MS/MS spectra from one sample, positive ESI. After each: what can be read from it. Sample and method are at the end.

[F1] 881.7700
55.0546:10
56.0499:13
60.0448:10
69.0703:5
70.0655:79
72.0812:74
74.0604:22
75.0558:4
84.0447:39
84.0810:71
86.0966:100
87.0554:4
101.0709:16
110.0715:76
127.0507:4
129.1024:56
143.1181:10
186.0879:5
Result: Small ions: 143.1181 C7H15N2O+, 129.1024 C6H13N2O+, 110.0715 C5H8N3+, 101.0709 C4H9N2O+, 86.0966 C5H12N+, 84.0810 C5H10N+, 84.0447 C4H6NO+, 74.0604 C3H8NO+, 72.0812 C4H10N+, 70.0655 C4H8N+, 60.0448 C2H6NO+, 56.0499 C3H6N+, 55.0546 C4H7+. No formula scored well. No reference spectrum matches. Eluted at 3.8 min.

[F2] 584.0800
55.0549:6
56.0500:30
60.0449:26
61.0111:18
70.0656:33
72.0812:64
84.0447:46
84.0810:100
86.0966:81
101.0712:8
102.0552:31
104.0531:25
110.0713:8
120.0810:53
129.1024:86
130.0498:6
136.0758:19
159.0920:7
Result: Small ions: 159.0920 C10H11N2+, 136.0758 C8H10NO+, 130.0498 C5H8NO3+, 129.1024 C6H13N2O+, 120.0810 C8H10N+, 110.0713 C5H8N3+, 102.0552 C4H8NO2+, 101.0712 C4H9N2O+, 86.0966 C5H12N+, 84.0810 C5H10N+, 84.0447 C4H6NO+, 72.0812 C4H10N+, 70.0656 C4H8N+, 60.0449 C2H6NO+, 56.0500 C3H6N+, 55.0549 C4H7+. No formula scored well. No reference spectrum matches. Eluted at 3.8 min.

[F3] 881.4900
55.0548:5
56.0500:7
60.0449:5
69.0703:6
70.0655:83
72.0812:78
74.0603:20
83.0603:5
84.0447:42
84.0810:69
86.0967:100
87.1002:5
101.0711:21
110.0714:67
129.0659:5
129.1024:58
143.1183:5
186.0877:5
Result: Small ions: 143.1183 C7H15N2O+, 129.1024 C6H13N2O+, 110.0714 C5H8N3+, 101.0711 C4H9N2O+, 86.0967 C5H12N+, 84.0810 C5H10N+, 84.0447 C4H6NO+, 74.0603 C3H8NO+, 72.0812 C4H10N+, 70.0655 C4H8N+, 69.0703 C5H9+, 60.0449 C2H6NO+, 56.0500 C3H6N+. No formula scored well. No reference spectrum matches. Eluted at 3.9 min.

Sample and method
Sample origin: Mus musculus
Instrument: Q Exactive
Study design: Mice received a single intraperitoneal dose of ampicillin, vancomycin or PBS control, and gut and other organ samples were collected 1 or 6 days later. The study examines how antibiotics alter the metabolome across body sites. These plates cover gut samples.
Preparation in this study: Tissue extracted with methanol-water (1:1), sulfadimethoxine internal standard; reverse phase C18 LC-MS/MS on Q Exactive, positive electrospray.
Run details: material: liver; method: reverse phase C18, positive ESI, Q Exactive; extract: methanol-water (1:1)
Project: ABX 3D Mouse Plates 1-16
Tags: 3DMouse
